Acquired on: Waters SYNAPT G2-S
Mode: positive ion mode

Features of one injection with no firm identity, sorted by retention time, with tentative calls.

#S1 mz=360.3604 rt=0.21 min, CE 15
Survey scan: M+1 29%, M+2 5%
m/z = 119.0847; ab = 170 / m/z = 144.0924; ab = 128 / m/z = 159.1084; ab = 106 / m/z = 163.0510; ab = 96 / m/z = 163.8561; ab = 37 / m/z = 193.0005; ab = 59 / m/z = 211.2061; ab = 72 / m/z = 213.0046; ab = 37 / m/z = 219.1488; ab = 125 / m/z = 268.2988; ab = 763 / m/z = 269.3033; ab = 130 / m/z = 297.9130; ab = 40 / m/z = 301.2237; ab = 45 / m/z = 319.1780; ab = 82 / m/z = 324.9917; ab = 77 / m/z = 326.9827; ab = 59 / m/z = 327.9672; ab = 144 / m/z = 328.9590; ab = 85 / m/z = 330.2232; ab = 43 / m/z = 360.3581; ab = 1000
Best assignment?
[M]+ of C25H46N; a weak lead is Cetalkonium, CCCCCCCCCCCCCCCC[N+](C)(C)Cc1ccccc1 or something close to it.

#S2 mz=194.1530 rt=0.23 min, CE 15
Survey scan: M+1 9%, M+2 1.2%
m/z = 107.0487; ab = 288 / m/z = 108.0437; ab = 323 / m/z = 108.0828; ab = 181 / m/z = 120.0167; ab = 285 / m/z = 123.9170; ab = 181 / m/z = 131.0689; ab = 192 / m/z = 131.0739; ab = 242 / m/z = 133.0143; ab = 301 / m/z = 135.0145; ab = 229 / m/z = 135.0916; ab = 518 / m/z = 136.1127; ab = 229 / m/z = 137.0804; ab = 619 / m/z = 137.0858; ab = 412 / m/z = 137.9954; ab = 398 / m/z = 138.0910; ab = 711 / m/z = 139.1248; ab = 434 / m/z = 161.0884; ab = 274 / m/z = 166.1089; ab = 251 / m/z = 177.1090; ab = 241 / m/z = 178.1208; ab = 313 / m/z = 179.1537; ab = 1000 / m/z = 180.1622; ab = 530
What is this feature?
Best ion formula, uncertain: C12H20NO+. A better scan would help confirm this. Some main peaks are unassigned, so the spectrum may be mixed.

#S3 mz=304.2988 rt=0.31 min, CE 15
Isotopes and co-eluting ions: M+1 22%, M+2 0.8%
m/z = 123.1083; ab = 42 / m/z = 148.0954; ab = 35 / m/z = 161.9745; ab = 48 / m/z = 162.0885; ab = 76 / m/z = 165.1275; ab = 46 / m/z = 178.9641; ab = 73 / m/z = 179.9297; ab = 37 / m/z = 187.1730; ab = 44 / m/z = 191.0061; ab = 56 / m/z = 205.1098; ab = 50 / m/z = 212.2362; ab = 582; label = C14H30N+ (C7H8 lost) / m/z = 213.2407; ab = 80 / m/z = 216.0456; ab = 46 / m/z = 225.2355; ab = 37 / m/z = 232.8300; ab = 43 / m/z = 232.8486; ab = 36 / m/z = 238.8287; ab = 70 / m/z = 250.9686; ab = 69 / m/z = 261.8715; ab = 52 / m/z = 262.1834; ab = 42 / m/z = 265.0194; ab = 44 / m/z = 304.2990; ab = 1000; label = precursor
What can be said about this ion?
[M]+ of C21H38N; a weak lead is Benzododecinium, CCCCCCCCCCCC[N+](C)(C)Cc1ccccc1 or something close to it. (p = 0.56).
Ranked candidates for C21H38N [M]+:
  Benzododecinium, CCCCCCCCCCCC[N+](C)(C)Cc1ccccc1 0.56
  none of these 0.44

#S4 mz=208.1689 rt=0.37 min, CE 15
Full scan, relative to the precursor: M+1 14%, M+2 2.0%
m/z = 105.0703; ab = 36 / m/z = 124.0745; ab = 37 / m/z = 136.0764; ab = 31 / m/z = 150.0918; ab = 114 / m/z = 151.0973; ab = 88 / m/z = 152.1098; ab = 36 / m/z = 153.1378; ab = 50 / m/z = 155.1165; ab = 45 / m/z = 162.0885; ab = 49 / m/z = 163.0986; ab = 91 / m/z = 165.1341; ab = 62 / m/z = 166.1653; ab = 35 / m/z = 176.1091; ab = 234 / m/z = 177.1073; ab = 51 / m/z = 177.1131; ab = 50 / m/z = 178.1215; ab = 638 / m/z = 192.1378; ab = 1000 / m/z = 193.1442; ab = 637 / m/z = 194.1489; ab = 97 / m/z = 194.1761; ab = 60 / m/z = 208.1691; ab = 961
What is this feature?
Best ion formula, uncertain: C13H22NO+. This ion alone may not settle the call.

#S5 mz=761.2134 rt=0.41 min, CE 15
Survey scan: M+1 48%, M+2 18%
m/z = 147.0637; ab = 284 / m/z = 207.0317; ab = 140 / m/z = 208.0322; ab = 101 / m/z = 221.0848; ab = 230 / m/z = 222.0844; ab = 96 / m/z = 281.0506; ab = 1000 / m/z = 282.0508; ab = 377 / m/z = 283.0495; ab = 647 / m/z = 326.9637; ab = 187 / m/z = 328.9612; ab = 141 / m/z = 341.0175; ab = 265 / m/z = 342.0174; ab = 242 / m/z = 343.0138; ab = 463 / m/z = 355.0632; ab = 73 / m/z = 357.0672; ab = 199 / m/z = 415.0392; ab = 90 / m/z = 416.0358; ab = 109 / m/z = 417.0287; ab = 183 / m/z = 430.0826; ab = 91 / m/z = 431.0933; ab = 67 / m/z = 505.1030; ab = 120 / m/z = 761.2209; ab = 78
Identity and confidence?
Likely siloxane background ion. A better scan would help confirm this. (p = 0.93)

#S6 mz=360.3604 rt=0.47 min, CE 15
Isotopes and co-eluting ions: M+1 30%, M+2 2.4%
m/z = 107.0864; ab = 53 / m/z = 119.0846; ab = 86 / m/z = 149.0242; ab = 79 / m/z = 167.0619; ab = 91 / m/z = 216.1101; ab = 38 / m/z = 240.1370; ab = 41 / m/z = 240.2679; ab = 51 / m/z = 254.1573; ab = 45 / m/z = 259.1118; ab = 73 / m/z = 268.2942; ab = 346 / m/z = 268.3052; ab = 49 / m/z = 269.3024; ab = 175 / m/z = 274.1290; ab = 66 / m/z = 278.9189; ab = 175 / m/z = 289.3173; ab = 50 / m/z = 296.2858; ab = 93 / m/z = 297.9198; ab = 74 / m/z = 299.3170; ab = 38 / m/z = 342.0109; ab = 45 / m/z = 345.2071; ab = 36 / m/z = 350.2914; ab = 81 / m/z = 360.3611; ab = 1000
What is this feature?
The ion is C25H46N+. A better scan would help confirm this.

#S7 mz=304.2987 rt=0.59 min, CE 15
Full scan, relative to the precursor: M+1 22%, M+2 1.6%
m/z = 132.0798; ab = 49 / m/z = 149.0825; ab = 59 / m/z = 170.8663; ab = 69 / m/z = 174.7909; ab = 52 / m/z = 178.9628; ab = 64 / m/z = 212.2362; ab = 1000; label = C14H30N+ (C7H8 lost) / m/z = 212.2425; ab = 219 / m/z = 213.2415; ab = 261 / m/z = 214.2452; ab = 54 / m/z = 219.1373; ab = 64 / m/z = 222.9363; ab = 51 / m/z = 229.2122; ab = 53 / m/z = 253.9929; ab = 85 / m/z = 255.0146; ab = 72 / m/z = 262.1816; ab = 141 / m/z = 264.8490; ab = 77 / m/z = 265.0185; ab = 95 / m/z = 266.9947; ab = 112 / m/z = 273.2344; ab = 56 / m/z = 290.1743; ab = 74 / m/z = 291.2506; ab = 63 / m/z = 304.3005; ab = 841; label = precursor
Identity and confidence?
[M]+ of C21H38N; a weak lead is Benzododecinium, CCCCCCCCCCCC[N+](C)(C)Cc1ccccc1 or something close to it. Class: Benzene and substituted derivatives. (p = 0.56).
Ranked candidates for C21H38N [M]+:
  Benzododecinium, CCCCCCCCCCCC[N+](C)(C)Cc1ccccc1 0.56
  none of these 0.44

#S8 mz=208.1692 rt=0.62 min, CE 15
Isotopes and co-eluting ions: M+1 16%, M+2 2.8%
m/z = 108.0687; ab = 23 / m/z = 123.0655; ab = 21 / m/z = 126.0249; ab = 20 / m/z = 150.0836; ab = 29 / m/z = 151.0979; ab = 30 / m/z = 161.0736; ab = 19 / m/z = 162.0904; ab = 48 / m/z = 163.0988; ab = 19 / m/z = 165.1441; ab = 19 / m/z = 176.1062; ab = 82 / m/z = 177.1126; ab = 132 / m/z = 177.1187; ab = 42 / m/z = 178.1220; ab = 332; label = C11H16NO+ (C2H6 lost) / m/z = 179.1205; ab = 64 / m/z = 179.1286; ab = 36 / m/z = 192.1382; ab = 561; label = C12H18NO+ (CH4 lost) / m/z = 193.1366; ab = 44 / m/z = 193.1481; ab = 267 / m/z = 193.1712; ab = 29 / m/z = 194.1377; ab = 36 / m/z = 194.1469; ab = 76 / m/z = 208.1695; ab = 1000; label = precursor
What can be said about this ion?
Best ion formula, uncertain: C13H22NO+. This ion alone may not settle the call. (p = 0.79)

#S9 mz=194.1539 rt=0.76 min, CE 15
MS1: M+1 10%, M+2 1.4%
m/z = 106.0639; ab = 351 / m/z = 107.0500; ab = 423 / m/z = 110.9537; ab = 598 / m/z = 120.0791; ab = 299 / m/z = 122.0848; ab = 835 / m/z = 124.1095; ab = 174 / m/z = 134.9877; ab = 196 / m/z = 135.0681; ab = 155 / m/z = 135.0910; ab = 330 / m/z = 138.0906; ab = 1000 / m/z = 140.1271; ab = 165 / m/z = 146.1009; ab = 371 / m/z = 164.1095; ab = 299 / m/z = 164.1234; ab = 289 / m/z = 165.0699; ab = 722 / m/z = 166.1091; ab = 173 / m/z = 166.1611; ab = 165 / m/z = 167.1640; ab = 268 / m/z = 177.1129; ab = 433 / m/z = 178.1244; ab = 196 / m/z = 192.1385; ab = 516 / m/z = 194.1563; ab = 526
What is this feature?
Losses from the precursor: CO to 166.1611. Small ions: 107.0500 C7H7O+.

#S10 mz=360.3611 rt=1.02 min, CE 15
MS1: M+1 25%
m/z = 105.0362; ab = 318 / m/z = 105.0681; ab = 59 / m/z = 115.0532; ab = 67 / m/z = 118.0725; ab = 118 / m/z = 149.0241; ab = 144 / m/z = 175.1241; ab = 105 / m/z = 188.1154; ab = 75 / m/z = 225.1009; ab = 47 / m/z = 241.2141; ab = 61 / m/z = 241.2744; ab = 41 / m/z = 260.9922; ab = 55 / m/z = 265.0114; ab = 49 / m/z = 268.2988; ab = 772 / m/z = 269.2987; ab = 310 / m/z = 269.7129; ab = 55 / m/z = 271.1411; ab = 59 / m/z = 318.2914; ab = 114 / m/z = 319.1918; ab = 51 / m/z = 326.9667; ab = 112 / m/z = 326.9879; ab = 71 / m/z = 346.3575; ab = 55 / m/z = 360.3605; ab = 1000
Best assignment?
[M]+ of C25H46N; a weak lead is Cetalkonium, CCCCCCCCCCCCCCCC[N+](C)(C)Cc1ccccc1 or something close to it.

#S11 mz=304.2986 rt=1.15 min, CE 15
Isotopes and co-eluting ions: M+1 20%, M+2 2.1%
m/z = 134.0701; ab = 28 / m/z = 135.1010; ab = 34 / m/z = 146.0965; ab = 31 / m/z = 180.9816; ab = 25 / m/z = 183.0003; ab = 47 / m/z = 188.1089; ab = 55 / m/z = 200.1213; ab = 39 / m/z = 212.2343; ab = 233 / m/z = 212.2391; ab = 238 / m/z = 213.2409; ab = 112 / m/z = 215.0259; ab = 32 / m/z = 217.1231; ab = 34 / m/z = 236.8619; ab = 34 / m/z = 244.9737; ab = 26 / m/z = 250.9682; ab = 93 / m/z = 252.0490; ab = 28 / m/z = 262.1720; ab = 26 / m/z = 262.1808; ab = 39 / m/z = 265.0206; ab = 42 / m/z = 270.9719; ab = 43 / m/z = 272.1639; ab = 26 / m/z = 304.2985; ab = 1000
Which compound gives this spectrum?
[M]+ of C21H38N; a weak lead is Benzododecinium, CCCCCCCCCCCC[N+](C)(C)Cc1ccccc1 or something close to it.

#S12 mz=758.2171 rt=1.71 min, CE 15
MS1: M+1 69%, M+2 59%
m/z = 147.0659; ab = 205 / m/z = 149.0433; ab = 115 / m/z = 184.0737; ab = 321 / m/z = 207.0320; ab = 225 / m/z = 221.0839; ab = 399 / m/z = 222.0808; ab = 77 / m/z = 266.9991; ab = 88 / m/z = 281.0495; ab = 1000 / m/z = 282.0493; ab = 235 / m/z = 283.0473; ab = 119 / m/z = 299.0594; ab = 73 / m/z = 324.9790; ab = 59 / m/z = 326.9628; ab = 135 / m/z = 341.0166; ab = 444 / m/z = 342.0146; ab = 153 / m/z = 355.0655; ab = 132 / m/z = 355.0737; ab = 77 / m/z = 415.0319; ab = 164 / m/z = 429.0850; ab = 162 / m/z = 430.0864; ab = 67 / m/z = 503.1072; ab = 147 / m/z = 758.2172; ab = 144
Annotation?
Likely siloxane background ion. (p = 0.95)

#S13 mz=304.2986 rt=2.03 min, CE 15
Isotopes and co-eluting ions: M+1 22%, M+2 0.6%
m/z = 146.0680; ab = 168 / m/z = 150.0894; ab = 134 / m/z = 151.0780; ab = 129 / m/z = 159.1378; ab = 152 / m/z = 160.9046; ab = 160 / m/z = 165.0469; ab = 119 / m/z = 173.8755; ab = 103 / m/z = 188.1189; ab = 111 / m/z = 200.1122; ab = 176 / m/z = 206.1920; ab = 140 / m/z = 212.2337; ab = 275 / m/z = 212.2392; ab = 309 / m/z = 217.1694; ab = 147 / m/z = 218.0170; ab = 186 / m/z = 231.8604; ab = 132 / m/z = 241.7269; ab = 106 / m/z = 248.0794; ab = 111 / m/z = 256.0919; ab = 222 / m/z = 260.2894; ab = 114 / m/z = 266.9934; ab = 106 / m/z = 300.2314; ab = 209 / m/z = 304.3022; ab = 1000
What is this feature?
Best ion formula, uncertain: C21H38N+. Some main peaks are unassigned, so the spectrum may be mixed.

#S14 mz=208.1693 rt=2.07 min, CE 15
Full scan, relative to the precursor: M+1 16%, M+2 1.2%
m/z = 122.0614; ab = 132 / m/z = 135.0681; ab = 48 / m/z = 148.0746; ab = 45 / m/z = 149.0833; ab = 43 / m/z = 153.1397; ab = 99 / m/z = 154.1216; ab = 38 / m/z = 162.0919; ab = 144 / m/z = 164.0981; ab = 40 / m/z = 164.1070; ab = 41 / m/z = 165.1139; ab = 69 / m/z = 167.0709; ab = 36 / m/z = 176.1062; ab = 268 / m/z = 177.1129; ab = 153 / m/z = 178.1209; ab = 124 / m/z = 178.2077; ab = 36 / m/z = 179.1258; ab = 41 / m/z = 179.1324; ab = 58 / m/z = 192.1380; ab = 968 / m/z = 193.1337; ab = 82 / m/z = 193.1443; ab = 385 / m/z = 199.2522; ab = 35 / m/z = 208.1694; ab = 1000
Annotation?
Best ion formula, uncertain: C13H22NO+. This ion alone may not settle the call.

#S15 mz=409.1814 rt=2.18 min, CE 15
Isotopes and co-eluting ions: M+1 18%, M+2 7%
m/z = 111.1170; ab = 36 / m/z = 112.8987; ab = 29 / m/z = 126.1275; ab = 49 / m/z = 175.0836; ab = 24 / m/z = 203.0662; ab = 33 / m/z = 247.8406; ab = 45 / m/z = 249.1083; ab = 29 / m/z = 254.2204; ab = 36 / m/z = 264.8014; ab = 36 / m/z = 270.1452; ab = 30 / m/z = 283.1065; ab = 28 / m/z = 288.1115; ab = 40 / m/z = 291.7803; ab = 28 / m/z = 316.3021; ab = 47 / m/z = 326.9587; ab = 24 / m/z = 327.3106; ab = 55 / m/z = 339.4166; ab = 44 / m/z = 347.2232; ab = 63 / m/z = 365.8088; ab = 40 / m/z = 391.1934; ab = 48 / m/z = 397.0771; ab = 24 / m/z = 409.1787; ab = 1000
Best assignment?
Small ions: 126.1275 C8H16N+, 111.1170 C8H15+.
